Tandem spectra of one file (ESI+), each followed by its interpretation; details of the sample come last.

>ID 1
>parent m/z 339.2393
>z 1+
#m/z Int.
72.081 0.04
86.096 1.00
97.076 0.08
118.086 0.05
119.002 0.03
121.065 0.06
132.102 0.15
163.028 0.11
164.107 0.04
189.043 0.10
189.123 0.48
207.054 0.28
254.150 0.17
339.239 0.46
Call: Best ion formula, uncertain: C17H31N4O3+. This ion alone may not settle the call. tR 0.4 min.

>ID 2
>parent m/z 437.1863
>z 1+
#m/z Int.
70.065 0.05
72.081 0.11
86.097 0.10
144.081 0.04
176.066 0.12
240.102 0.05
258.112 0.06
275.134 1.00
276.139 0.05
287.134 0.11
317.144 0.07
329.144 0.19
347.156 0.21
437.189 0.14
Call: Mass differences fit C6H10O5 to 275.134. Low-mass fragments fit 86.097 C5H12N+, 72.081 C4H10N+. Tentative formulas, best first: C16H29N4O10+ (93% of fragment height); C18H34N2O6PS+ (93% of fragment height). tR 1.1 min.

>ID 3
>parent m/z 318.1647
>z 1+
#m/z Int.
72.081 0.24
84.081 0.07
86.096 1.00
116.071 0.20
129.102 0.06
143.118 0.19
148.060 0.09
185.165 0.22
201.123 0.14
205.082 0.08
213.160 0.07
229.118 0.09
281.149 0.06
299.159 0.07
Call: Assigned ions: 86.096 C5H12N+, 72.081 C4H10N+. Tentatively Leu-Gly-Glu, CC(C)CC(N)C(=O)NCC(=O)NC(CCC(=O)O)C(=O)O or a related isomer (C13H23N3O6, [M+H]+). Class: Polypeptides. tR 0.5 min.

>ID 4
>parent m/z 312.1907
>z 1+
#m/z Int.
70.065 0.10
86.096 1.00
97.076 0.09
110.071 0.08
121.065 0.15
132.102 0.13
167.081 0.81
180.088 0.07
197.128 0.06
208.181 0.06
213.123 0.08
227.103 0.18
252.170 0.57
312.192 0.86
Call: Mass differences fit C2H4O2 to 252.170. Low-mass fragments fit 167.081 C8H11N2O2+, 121.065 C8H9O+, 86.096 C5H12N+. Commonly read as 86.096 (leucine or isoleucine immonium), though other structures fit. Tentative formulas, best first: C15H26N3O4+ (94% of fragment height). tR 0.4 min.

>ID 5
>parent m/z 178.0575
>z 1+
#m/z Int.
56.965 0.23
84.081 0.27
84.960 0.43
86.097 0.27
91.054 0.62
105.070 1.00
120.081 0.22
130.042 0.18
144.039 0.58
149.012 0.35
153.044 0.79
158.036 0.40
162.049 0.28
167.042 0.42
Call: Low-mass fragments fit 105.070 C8H9+. tR 1.1 min.

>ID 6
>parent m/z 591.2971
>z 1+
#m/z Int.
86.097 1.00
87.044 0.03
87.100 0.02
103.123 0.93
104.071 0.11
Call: Low-mass fragments fit 104.071 C4H10NO2+, 103.123 C5H15N2+, 86.097 C5H12N+. Commonly read as 86.097 (leucine or isoleucine immonium), though other structures fit. Tentative formulas, best first: C23H47N2O15+ (89% of fragment height). tR 0.3 min.

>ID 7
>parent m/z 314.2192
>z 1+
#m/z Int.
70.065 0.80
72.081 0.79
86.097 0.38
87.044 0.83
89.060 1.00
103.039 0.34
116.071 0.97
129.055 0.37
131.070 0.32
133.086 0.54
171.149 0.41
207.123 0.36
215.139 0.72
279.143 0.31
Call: Low-mass fragments fit 89.060 C4H9O2+, 87.044 C4H7O2+, 70.065 C4H8N+. Commonly read as 89.060 (polyethylene glycol unit), 70.065 (proline immonium), though other structures fit. tR 1.1 min.

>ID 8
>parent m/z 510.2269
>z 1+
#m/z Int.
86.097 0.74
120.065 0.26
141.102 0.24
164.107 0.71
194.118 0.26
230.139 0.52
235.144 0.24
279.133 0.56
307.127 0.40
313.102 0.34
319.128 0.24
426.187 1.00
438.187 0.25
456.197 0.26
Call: Low-mass fragments fit 164.107 C10H14NO+, 120.065 C4H10NO3+, 86.097 C5H12N+. Commonly read as 86.097 (leucine or isoleucine immonium), though other structures fit. tR 0.6 min.

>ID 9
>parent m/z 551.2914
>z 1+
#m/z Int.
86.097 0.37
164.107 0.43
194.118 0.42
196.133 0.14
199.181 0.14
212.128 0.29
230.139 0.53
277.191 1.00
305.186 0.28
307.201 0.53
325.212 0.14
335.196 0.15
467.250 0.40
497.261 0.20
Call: Mass differences fit 3 H2O to 497.261. Low-mass fragments fit 164.107 C10H14NO+, 86.097 C5H12N+. Commonly read as 86.097 (leucine or isoleucine immonium), though other structures fit. tR 1.1 min.

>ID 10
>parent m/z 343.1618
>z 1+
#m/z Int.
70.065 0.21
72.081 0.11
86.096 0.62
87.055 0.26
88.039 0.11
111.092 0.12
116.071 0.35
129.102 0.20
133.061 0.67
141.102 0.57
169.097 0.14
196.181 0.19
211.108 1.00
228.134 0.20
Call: Assigned ions: 211.108 C10H15N2O3+, 141.102 C7H13N2O+, 133.061 C4H9N2O3+, 86.096 C5H12N+. Ion C14H23N4O6+, likely [M+H]+ of C14H22N4O6; structure open. tR 0.6 min.

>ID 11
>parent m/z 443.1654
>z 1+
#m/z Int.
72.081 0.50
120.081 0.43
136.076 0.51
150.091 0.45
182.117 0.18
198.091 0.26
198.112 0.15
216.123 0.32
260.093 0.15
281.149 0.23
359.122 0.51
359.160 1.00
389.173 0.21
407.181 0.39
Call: Tentative formulas, best first: C19H27N2O10+ (86% of fragment height). If right, neutral C19H26N2O10, [M+H]+. Under C19H27N2O10+: fragment formulas: 359.122 C18H19N2O6+, 136.076 C8H10NO+. tR 0.5 min.

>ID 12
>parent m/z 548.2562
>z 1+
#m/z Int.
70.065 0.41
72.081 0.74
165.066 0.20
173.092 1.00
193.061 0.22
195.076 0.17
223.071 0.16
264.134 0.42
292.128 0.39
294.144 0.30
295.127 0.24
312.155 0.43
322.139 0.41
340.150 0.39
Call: Low-mass fragments fit 173.092 C7H13N2O3+, 72.081 C4H10N+, 70.065 C4H8N+. Commonly read as 70.065 (proline immonium), though other structures fit. Tentative formulas, best first: C22H38N5O11+ (100% of fragment height). tR 0.5 min.

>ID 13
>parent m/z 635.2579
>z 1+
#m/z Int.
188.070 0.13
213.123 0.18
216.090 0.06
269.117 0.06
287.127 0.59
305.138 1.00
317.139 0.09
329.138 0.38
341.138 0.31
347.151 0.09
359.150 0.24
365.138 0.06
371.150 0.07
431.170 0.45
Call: Tentative formulas, best first: C32H40N2NaO10+ (97% of fragment height). tR 0.9 min.

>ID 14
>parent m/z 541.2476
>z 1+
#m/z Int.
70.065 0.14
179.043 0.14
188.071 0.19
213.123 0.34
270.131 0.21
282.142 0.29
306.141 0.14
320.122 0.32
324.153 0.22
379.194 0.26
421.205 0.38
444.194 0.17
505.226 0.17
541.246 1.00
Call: Mass differences fit 2 H2O to 505.226, C6H10O5 to 379.194. Peaks explained: 444.194 C17H31N3NaO9+, 324.153 C13H23N3NaO5+, 320.122 C13H19N3NaO5+, 282.142 C11H21N3NaO4+, 213.123 C10H17N2O3+, 188.071 C11H10NO2+. Best ion formula, uncertain: C22H38N4NaO10+. tR 0.9 min.
Possible structures for C22H38N4O10 [M+Na]+ (probability): CC(C)CC(NCC(=O)C(O)C(O)C(O)CO)C(=O)NC(CCC(N)=O)C(=O)N1CCCC1C(=O)O (in silico): 0.07; CCC(C)C(NCC(=O)C(O)C(O)C(O)CO)C(=O)NC(CCC(N)=O)C(=O)N1CCCC1C(=O)O (in silico): 0.04; none of these: 0.89

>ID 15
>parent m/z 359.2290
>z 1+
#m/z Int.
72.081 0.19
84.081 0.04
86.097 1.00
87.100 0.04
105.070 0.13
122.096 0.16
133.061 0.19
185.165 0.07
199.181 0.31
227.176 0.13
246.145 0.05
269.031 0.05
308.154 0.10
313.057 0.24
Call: Fragment formulas: 199.181 C11H23N2O+, 86.097 C5H12N+, 72.081 C4H10N+. Tentatively Ile-Leu-Asn, CCC(C)C(N)C(=O)NC(CC(C)C)C(=O)NC(CC(N)=O)C(=O)O or a related isomer (C16H30N4O5, [M+H]+). Class: Polypeptides. tR 0.8 min.
Possible structures for C16H30N4O5 [M+H]+ (probability): Ile-Leu-Asn, CCC(C)C(N)C(=O)NC(CC(C)C)C(=O)NC(CC(N)=O)C(=O)O: 0.10; Leu-Leu-Asn, CC(C)CC(N)C(=O)NC(CC(C)C)C(=O)NC(CC(N)=O)C(=O)O: 0.06; Leu-Ile-Asn, CCC(C)C(NC(=O)C(N)CC(C)C)C(=O)NC(CC(N)=O)C(=O)O: 0.05; Ile-Ile-Asn, CCC(C)C(N)C(=O)NC(C(=O)NC(CC(N)=O)C(=O)O)C(C)CC: 0.05; none of these: 0.74

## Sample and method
Organism or sample type: Homo sapiens
Mass spectrometer: Q Exactive
Study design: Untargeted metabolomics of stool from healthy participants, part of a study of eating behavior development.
Run details: clinical group: healthy; material: stool; method: C18 RP-UHPLC, Q Exactive, positive mode; extract: ethanol-water (9:1)
Title: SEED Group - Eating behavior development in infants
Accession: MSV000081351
